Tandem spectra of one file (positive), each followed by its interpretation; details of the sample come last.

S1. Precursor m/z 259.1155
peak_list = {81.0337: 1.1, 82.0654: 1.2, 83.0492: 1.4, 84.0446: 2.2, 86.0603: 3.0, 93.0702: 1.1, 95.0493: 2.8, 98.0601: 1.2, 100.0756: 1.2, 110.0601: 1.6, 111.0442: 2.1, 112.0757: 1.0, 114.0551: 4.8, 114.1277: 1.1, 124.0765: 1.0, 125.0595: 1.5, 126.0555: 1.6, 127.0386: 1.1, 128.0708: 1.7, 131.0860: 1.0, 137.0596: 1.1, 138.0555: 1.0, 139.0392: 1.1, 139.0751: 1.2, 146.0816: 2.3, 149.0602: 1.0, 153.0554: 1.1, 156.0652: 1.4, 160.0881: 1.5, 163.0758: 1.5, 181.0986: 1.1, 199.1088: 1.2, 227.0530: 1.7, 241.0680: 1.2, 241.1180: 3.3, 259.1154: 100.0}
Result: Small ions: 138.0555 C7H8NO2+, 131.0860 C10H11+, 128.0708 C6H10NO2+, 126.0555 C6H8NO2+, 125.0595 C7H9O2+, 114.0551 C5H8NO2+, 112.0757 C6H10NO+, 110.0601 C6H8NO+, 100.0756 C5H10NO+, 98.0601 C5H8NO+, 95.0493 C6H7O+, 93.0702 C7H9+, 86.0603 C4H8NO+, 84.0446 C4H6NO+, 83.0492 C5H7O+, 82.0654 C5H8N+, 81.0337 C5H5O+. Commonly read as 84.0446 (glutamate or glutamine fragment), though other structures fit. No formula scored well. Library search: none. Retention time: 1.2 min.

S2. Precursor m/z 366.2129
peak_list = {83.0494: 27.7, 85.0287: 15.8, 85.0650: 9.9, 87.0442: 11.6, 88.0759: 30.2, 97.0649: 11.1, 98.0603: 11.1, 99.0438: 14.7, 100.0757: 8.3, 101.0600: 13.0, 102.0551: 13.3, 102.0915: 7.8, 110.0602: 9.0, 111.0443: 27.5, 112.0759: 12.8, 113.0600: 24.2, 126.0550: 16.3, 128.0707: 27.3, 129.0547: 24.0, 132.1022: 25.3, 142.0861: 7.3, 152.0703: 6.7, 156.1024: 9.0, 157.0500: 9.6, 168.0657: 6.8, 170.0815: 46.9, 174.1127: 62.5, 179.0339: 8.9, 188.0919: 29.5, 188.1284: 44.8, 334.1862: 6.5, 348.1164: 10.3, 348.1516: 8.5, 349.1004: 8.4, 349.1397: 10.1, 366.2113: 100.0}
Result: Likely formula C16H31NO8 ([M+H]+, ion C16H32NO8+). (p = 0.81). Retention time: 1.9 min.
Peaks:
  366.2113 C16H32NO8+ (precursor)
  334.1862 C15H28NO7+ (loss of CH4O)
  188.1284 C9H18NO3+
  188.0919 C8H14NO4+
  179.0339 C9H7O4+
  174.1127 C8H16NO3+
  170.0815 C8H12NO3+
  168.0657 C8H10NO3+
  157.0500 C7H9O4+
  156.1024 C8H14NO2+
  152.0703 C8H10NO2+
  142.0861 C7H12NO2+
  132.1022 C6H14NO2+
  129.0547 C6H9O3+
  128.0707 C6H10NO2+
  126.0550 C6H8NO2+
  113.0600 C6H9O2+
  112.0759 C6H10NO+
  111.0443 C6H7O2+
  110.0602 C6H8NO+
  102.0915 C5H12NO+
  102.0551 C4H8NO2+
  101.0600 C5H9O2+
  100.0757 C5H10NO+
  99.0438 C5H7O2+
  98.0603 C5H8NO+
  97.0649 C6H9O+
  88.0759 C4H10NO+
  87.0442 C4H7O2+
  85.0650 C5H9O+
  85.0287 C4H5O2+
  83.0494 C5H7O+

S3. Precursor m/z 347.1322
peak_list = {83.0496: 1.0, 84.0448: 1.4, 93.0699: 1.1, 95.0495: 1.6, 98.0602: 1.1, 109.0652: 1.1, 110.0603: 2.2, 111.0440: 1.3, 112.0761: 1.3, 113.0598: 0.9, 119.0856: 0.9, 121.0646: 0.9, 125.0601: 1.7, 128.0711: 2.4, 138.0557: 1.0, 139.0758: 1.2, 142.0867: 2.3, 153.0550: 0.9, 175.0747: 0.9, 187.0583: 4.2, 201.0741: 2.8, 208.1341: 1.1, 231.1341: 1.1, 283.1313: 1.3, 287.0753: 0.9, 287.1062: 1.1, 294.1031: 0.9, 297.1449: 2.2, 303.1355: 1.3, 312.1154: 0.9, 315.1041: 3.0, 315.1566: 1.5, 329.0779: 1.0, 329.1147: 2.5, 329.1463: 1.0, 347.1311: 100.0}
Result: Losses from the precursor: C6H10O4 to 201.0741. Small ions: 153.0550 C8H9O3+, 142.0867 C7H12NO2+, 139.0758 C8H11O2+, 138.0557 C7H8NO2+, 128.0711 C6H10NO2+, 125.0601 C7H9O2+, 121.0646 C8H9O+, 119.0856 C9H11+, 113.0598 C6H9O2+, 112.0761 C6H10NO+, 111.0440 C6H7O2+, 110.0603 C6H8NO+, 109.0652 C7H9O+, 98.0602 C5H8NO+, 95.0495 C6H7O+, 93.0699 C7H9+, 84.0448 C4H6NO+, 83.0496 C5H7O+. Commonly read as 84.0448 (glutamate or glutamine fragment), though other structures fit. No formula scored well. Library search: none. Retention time: 2.3 min.

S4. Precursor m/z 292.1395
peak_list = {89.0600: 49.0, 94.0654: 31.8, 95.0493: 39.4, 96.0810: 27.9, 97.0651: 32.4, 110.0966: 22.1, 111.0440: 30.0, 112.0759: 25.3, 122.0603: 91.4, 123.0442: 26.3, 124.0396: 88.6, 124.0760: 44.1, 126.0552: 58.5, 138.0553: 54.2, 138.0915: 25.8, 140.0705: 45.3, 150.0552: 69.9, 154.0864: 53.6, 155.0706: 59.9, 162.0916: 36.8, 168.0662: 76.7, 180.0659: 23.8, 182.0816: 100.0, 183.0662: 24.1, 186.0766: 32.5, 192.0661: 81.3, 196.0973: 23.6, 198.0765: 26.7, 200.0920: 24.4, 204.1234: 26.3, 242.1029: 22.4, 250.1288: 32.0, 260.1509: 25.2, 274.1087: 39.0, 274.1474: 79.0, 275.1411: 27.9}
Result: Tentative composition C12H22NO7+. (p = 0.53). Retention time: 2.3 min.
Peaks:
  250.1288 C10H20NO6+ (loss of C2H2O)
  242.1029 C11H16NO5+ (loss of CH6O2)
  204.1234 C9H18NO4+ (loss of C3H4O3)
  200.0920 C9H14NO4+ (loss of C3H8O3)
  198.0765 C9H12NO4+ (loss of C3H10O3)
  196.0973 C10H14NO3+ (loss of C2H8O4)
  192.0661 C10H10NO3+
  186.0766 C8H12NO4+
  183.0662 C9H11O4+
  182.0816 C9H12NO3+
  180.0659 C9H10NO3+
  162.0916 C10H12NO+
  155.0706 C8H11O3+
  154.0864 C8H12NO2+
  150.0552 C8H8NO2+
  140.0705 C7H10NO2+
  138.0915 C8H12NO+
  138.0553 C7H8NO2+
  126.0552 C6H8NO2+
  124.0760 C7H10NO+
  124.0396 C6H6NO2+
  123.0442 C7H7O2+
  122.0603 C7H8NO+
  112.0759 C6H10NO+
  111.0440 C6H7O2+
  110.0966 C7H12N+
  97.0651 C6H9O+
  96.0810 C6H10N+
  95.0493 C6H7O+
  94.0654 C6H8N+
  89.0600 C4H9O2+

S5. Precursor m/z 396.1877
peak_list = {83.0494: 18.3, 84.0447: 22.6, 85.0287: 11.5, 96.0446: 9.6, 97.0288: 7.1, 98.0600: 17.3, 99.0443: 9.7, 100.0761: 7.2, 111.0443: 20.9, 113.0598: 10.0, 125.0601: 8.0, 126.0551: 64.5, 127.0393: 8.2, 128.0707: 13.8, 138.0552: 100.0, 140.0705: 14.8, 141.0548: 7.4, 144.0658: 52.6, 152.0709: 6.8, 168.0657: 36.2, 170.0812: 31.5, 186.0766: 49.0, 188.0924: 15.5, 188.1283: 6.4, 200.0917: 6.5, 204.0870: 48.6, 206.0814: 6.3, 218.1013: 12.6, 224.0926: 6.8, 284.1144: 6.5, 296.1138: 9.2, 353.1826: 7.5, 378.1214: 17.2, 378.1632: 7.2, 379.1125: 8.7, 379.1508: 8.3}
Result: Small ions: 170.0812 C8H12NO3+, 168.0657 C8H10NO3+, 152.0709 C8H10NO2+, 144.0658 C6H10NO3+, 141.0548 C7H9O3+, 140.0705 C7H10NO2+, 138.0552 C7H8NO2+, 128.0707 C6H10NO2+, 127.0393 C6H7O3+, 126.0551 C6H8NO2+, 125.0601 C7H9O2+, 113.0598 C6H9O2+, 111.0443 C6H7O2+, 100.0761 C5H10NO+, 99.0443 C5H7O2+, 98.0600 C5H8NO+, 97.0288 C5H5O2+, 96.0446 C5H6NO+, 85.0287 C4H5O2+, 84.0447 C4H6NO+, 83.0494 C5H7O+. Commonly read as 84.0447 (glutamate or glutamine fragment), though other structures fit. Formula candidates: C17H34NO5S2+ (score 0.12, explains 92%). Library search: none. Retention time: 2.3 min.

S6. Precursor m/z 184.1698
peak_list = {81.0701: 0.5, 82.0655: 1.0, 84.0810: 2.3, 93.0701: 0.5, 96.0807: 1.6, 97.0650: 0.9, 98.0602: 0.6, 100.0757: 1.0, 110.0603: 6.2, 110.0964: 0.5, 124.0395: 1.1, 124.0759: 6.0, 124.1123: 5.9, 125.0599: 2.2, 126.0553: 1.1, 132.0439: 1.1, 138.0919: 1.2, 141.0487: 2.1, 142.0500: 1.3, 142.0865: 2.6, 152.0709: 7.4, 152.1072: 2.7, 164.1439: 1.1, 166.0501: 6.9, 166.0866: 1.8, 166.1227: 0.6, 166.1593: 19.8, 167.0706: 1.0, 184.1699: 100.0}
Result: Likely formula C11H21NO ([M+H]+, ion C11H22NO+). Retention time: 2.5 min.

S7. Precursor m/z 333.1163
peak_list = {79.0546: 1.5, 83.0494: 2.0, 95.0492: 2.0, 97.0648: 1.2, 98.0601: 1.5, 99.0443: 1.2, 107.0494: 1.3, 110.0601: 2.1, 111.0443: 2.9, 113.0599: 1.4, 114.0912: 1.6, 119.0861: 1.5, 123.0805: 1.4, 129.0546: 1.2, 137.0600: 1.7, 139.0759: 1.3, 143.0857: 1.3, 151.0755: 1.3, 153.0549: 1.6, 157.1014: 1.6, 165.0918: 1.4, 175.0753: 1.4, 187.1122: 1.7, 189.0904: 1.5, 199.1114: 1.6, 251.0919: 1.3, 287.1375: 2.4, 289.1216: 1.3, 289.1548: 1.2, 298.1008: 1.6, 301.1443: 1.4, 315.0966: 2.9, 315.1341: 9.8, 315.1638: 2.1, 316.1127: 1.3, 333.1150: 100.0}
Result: Small ions: 165.0918 C10H13O2+, 157.1014 C12H13+, 153.0549 C8H9O3+, 143.0857 C11H11+, 139.0759 C8H11O2+, 137.0600 C8H9O2+, 129.0546 C6H9O3+, 123.0805 C8H11O+, 119.0861 C9H11+, 114.0912 C6H12NO+, 113.0599 C6H9O2+, 111.0443 C6H7O2+, 110.0601 C6H8NO+, 107.0494 C7H7O+, 99.0443 C5H7O2+, 98.0601 C5H8NO+, 97.0648 C6H9O+, 95.0492 C6H7O+, 83.0494 C5H7O+, 79.0546 C6H7+. No formula scored well. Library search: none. Retention time: 2.7 min.

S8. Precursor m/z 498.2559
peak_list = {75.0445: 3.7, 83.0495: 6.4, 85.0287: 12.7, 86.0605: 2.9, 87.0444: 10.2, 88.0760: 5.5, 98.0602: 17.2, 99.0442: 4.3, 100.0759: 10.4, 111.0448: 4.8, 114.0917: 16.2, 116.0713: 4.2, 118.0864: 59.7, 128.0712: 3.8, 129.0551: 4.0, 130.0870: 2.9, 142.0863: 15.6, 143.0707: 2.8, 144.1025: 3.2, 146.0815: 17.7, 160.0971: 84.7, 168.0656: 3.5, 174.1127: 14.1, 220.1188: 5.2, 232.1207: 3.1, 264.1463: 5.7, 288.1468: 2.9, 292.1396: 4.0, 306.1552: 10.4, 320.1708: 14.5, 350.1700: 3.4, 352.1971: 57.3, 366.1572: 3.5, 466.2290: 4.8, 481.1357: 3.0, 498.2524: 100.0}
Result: Likely formula C21H39NO12 ([M+H]+, ion C21H40NO12+). (p = 0.72). Retention time: 2.7 min.
Peaks:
  498.2524 C21H40NO12+ (precursor)
  466.2290 C20H36NO11+ (loss of CH4O)
  352.1971 C15H30NO8+
  320.1708 C14H26NO7+
  306.1552 C13H24NO7+
  292.1396 C12H22NO7+
  220.1188 C9H18NO5+
  174.1127 C8H16NO3+
  168.0656 C8H10NO3+
  160.0971 C7H14NO3+
  146.0815 C6H12NO3+
  142.0863 C7H12NO2+
  129.0551 C6H9O3+
  128.0712 C6H10NO2+
  118.0864 C5H12NO2+
  116.0713 C5H10NO2+
  114.0917 C6H12NO+
  111.0448 C6H7O2+
  100.0759 C5H10NO+
  99.0442 C5H7O2+
  98.0602 C5H8NO+
  88.0760 C4H10NO+
  87.0444 C4H7O2+
  85.0287 C4H5O2+
  83.0495 C5H7O+
  75.0445 C3H7O2+

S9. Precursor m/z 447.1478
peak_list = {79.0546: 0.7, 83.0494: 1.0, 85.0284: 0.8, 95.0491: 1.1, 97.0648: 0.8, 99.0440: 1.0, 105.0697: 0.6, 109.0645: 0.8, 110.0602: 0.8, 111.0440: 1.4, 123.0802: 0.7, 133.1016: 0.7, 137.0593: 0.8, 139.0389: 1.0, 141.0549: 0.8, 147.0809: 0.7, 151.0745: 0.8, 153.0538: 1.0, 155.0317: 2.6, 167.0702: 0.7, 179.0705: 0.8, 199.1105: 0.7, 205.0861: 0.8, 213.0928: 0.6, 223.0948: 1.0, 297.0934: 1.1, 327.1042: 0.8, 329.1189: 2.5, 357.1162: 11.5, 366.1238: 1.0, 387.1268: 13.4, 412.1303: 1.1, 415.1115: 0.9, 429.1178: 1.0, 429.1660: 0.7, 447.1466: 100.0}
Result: Losses from the precursor: C2H4O2 to 387.1268. Small ions: 141.0549 C7H9O3+, 139.0389 C7H7O3+, 111.0440 C6H7O2+, 110.0602 C6H8NO+, 99.0440 C5H7O2+, 97.0648 C6H9O+, 95.0491 C6H7O+, 85.0284 C4H5O2+, 83.0494 C5H7O+, 79.0546 C6H7+. No formula scored well. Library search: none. Retention time: 3.7 min.

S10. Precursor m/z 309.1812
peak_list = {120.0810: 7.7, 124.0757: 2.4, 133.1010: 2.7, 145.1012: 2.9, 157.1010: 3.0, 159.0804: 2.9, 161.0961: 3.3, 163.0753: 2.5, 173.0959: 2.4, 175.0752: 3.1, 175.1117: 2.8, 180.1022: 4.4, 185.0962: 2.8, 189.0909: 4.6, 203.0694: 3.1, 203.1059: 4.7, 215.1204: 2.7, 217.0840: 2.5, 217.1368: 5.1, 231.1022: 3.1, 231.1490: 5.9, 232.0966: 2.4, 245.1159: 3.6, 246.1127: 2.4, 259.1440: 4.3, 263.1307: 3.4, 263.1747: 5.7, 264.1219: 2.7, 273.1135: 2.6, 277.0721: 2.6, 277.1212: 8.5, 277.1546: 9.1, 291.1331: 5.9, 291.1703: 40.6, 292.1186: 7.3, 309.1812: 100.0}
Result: Tentative composition C16H25N2O4+. (p = 0.84). Retention time: 4.1 min.
Peaks:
  309.1812 C16H25N2O4+ (precursor)
  291.1703 C16H23N2O3+ (loss of H2O)
  277.1546 C15H21N2O3+ (loss of CH4O)
  259.1440 C15H19N2O2+ (loss of CH6O2)
  246.1127 C14H16NO3+ (loss of C2H9NO)
  232.0966 C13H14NO3+ (loss of C3H11NO)
  231.1490 C14H19N2O+ (loss of C2H6O3)
  231.1022 C14H15O3+ (loss of C2H10N2O)
  189.0909 C12H13O2+
  185.0962 C13H13O+
  180.1022 C10H14NO2+
  175.1117 C12H15O+
  175.0752 C11H11O2+
  173.0959 C12H13O+
  163.0753 C10H11O2+
  161.0961 C11H13O+
  159.0804 C11H11O+
  157.1010 C12H13+
  145.1012 C11H13+
  133.1010 C10H13+
  124.0757 C7H10NO+
  120.0810 C8H10N+

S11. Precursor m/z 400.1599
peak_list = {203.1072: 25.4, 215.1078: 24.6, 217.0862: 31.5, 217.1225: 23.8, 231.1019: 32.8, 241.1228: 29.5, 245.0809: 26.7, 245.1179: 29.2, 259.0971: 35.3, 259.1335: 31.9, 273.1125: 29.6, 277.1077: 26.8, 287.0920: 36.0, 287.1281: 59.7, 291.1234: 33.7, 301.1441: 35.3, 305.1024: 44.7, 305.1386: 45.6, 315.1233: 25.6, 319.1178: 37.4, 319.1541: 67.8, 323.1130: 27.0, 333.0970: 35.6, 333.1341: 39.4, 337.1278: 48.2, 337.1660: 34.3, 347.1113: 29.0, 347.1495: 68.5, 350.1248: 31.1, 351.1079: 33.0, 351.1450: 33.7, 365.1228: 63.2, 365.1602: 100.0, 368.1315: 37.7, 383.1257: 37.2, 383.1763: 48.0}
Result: Ion formula C18H26NO9+; adduct and structure open. (p = 1.00). Retention time: 5.4 min.
Peaks:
  365.1228 C18H21O8+ (loss of H2O + NH3)
  351.1079 C17H19O8+ (loss of CH7NO)
  350.1248 C17H20NO7+ (loss of CH6O2)
  337.1278 C17H21O7+ (loss of CH5NO2)
  333.0970 C17H17O7+ (loss of CH9NO2)
  323.1130 C16H19O7+ (loss of C2H7NO2)
  319.1178 C17H19O6+ (loss of CH7NO3)
  305.1386 C17H21O5+ (loss of CH5NO4)
  305.1024 C16H17O6+ (loss of C2H9NO3)
  291.1234 C16H19O5+
  287.1281 C17H19O4+
  287.0920 C16H15O5+
  277.1077 C15H17O5+
  273.1125 C16H17O4+
  259.1335 C16H19O3+
  259.0971 C15H15O4+
  245.1179 C15H17O3+
  241.1228 C16H17O2+
  231.1019 C14H15O3+
  217.1225 C14H17O2+
  217.0862 C13H13O3+
  215.1078 C14H15O2+
  203.1072 C13H15O2+

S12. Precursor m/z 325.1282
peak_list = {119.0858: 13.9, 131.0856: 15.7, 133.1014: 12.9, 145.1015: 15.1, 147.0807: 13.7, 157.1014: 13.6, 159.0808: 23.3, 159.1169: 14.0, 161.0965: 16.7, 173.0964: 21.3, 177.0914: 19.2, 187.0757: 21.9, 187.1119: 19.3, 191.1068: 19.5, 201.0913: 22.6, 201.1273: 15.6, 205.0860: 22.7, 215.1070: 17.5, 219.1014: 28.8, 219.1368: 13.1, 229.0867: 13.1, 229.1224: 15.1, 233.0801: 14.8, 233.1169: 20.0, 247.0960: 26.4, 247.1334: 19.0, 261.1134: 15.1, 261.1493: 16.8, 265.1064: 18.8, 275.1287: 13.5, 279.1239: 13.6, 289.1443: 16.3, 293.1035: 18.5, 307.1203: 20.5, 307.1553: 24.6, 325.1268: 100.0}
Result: Likely formula C16H20O7 ([M+H]+, ion C16H21O7+). (p = 0.85). Retention time: 5.8 min.
Peaks:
  325.1268 C16H21O7+ (precursor)
  293.1035 C15H17O6+ (loss of CH4O)
  279.1239 C15H19O5+ (loss of CH2O2)
  261.1134 C15H17O4+ (loss of CH2O2 + H2O)
  247.1334 C15H19O3+ (loss of CH2O4)
  247.0960 C14H15O4+ (loss of C2H6O3)
  233.1169 C14H17O3+ (loss of C2H4O4)
  229.1224 C15H17O2+ (loss of CH4O5)
  229.0867 C14H13O3+ (loss of C2H8O4)
  219.1014 C13H15O3+
  215.1070 C14H15O2+
  205.0860 C12H13O3+
  201.1273 C14H17O+
  201.0913 C13H13O2+
  191.1068 C12H15O2+
  187.1119 C13H15O+
  187.0757 C12H11O2+
  177.0914 C11H13O2+
  173.0964 C12H13O+
  161.0965 C11H13O+
  159.1169 C12H15+
  159.0808 C11H11O+
  157.1014 C12H13+
  147.0807 C10H11O+
  145.1015 C11H13+
  133.1014 C10H13+
  131.0856 C10H11+
  119.0858 C9H11+

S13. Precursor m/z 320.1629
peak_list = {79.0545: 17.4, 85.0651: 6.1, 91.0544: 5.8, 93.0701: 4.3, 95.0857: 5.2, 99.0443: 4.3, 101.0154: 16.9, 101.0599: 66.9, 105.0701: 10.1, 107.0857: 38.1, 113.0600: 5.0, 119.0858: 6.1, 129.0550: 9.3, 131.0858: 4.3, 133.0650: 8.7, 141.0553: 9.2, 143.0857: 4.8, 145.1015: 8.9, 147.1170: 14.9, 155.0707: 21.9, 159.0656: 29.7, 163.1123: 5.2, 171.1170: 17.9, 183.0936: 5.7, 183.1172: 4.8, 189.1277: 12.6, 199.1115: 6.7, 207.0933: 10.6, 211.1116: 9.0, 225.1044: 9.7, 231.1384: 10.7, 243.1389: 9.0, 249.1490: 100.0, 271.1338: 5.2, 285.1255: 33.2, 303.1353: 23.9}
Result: Tentative composition C15H27ClNO4+. (p = 0.56). Retention time: 10.1 min.
Peaks:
  303.1353 C15H24ClO4+ (loss of NH3)
  285.1255 C15H22ClO3+ (loss of H2O + NH3)
  225.1044 C13H18ClO+ (loss of C2H9NO3)
  207.0933 C13H16Cl+
  189.1277 C13H17O+
  183.1172 C14H15+
  183.0936 C11H16Cl+
  171.1170 C13H15+
  163.1123 C11H15O+
  159.0656 C7H11O4+
  155.0707 C8H11O3+
  147.1170 C11H15+
  145.1015 C11H13+
  143.0857 C11H11+
  141.0553 C7H9O3+
  133.0650 C9H9O+
  131.0858 C10H11+
  129.0550 C6H9O3+
  119.0858 C9H11+
  113.0600 C6H9O2+
  107.0857 C8H11+
  105.0701 C8H9+
  101.0599 C5H9O2+
  101.0154 C5H6Cl+
  99.0443 C5H7O2+
  95.0857 C7H11+
  93.0701 C7H9+
  91.0544 C7H7+
  85.0651 C5H9O+
  79.0545 C6H7+

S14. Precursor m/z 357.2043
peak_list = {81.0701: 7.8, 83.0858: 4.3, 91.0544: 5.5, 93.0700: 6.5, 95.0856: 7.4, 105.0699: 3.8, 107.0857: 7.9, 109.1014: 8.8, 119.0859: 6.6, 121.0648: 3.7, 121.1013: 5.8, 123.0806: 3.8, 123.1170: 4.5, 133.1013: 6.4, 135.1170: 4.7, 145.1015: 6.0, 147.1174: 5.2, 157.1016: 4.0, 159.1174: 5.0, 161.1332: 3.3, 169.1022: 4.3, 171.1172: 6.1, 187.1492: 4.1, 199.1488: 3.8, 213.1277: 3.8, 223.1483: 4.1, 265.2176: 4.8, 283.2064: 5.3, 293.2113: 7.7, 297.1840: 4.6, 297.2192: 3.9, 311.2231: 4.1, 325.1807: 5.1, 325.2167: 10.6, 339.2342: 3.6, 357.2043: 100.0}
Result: Likely formula C20H30O4 ([M+Na]+, ion C20H30NaO4+). (p = 0.73). Retention time: 10.9 min.
Peaks:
  357.2043 C20H30NaO4+ (precursor)
  297.1840 C18H26NaO2+ (loss of C2H4O2)
  293.2113 C18H29O3+ (loss of C2HNaO)
  283.2064 C20H27O+ (loss of H3NaO3)
  265.2176 C17H29O2+ (loss of C3HNaO2)
  223.1483 C17H19+
  213.1277 C15H17O+
  199.1488 C15H19+
  187.1492 C14H19+
  171.1172 C13H15+
  169.1022 C13H13+
  161.1332 C12H17+
  159.1174 C12H15+
  157.1016 C12H13+
  147.1174 C11H15+
  145.1015 C11H13+
  135.1170 C10H15+
  133.1013 C10H13+
  123.1170 C9H15+
  123.0806 C8H11O+
  121.1013 C9H13+
  121.0648 C8H9O+
  119.0859 C9H11+
  109.1014 C8H13+
  107.0857 C8H11+
  105.0699 C8H9+
  95.0856 C7H11+
  93.0700 C7H9+
  91.0544 C7H7+
  83.0858 C6H11+
  81.0701 C6H9+

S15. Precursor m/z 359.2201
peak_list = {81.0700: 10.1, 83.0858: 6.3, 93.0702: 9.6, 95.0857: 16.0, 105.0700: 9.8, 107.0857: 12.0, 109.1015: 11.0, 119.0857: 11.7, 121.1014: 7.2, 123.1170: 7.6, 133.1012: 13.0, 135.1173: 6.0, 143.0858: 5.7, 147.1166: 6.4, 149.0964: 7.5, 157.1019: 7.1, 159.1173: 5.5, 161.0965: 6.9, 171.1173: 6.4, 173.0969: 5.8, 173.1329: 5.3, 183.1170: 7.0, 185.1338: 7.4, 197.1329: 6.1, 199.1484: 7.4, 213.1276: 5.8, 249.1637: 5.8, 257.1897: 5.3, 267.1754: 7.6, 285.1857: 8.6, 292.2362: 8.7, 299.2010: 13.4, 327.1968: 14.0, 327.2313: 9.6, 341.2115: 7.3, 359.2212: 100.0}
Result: Tentative composition C20H32NaO4+. (p = 0.54). Retention time: 10.9 min.
Peaks:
  359.2212 C20H32NaO4+ (precursor)
  299.2010 C20H27O2+ (loss of H5NaO2)
  285.1857 C19H25O2+ (loss of CH7NaO2)
  267.1754 C19H23O+ (loss of CH9NaO3)
  257.1897 C18H25O+
  249.1637 C19H21+
  199.1484 C15H19+
  197.1329 C15H17+
  185.1338 C14H17+
  183.1170 C14H15+
  173.1329 C13H17+
  173.0969 C12H13O+
  171.1173 C13H15+
  161.0965 C11H13O+
  159.1173 C12H15+
  157.1019 C12H13+
  149.0964 C10H13O+
  147.1166 C11H15+
  143.0858 C11H11+
  135.1173 C10H15+
  133.1012 C10H13+
  123.1170 C9H15+
  121.1014 C9H13+
  119.0857 C9H11+
  109.1015 C8H13+
  107.0857 C8H11+
  105.0700 C8H9+
  95.0857 C7H11+
  93.0702 C7H9+
  83.0858 C6H11+
  81.0700 C6H9+

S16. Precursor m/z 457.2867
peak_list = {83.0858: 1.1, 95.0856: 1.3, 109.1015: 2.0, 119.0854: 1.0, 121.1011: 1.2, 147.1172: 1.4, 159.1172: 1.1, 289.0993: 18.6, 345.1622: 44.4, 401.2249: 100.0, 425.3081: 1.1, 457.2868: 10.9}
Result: Likely formula C28H41O3P ([M+H]+, ion C28H42O3P+). (p = 0.71). Retention time: 11.5 min.
Possible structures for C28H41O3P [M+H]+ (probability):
  CC(C)(C)c1cc(C(C)(C)C)c2op(O)oc3c(C(C)(C)C)cc(C(C)(C)C)cc3c2c1, p=0.27
  other, p=0.73
Peaks:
  457.2868 C28H42O3P+ (precursor)
  401.2249 C24H34O3P+ (loss of C4H8)
  345.1622 C20H26O3P+
  289.0993 C16H18O3P+

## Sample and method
Source given for the study: environmental samples
Acquired on: Q Exactive
Method: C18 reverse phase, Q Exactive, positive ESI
Extract: solid phase extraction (PPL), methanol
Material: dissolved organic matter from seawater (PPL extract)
Dataset: Lab ETNP 2017 and 2018
MassIVE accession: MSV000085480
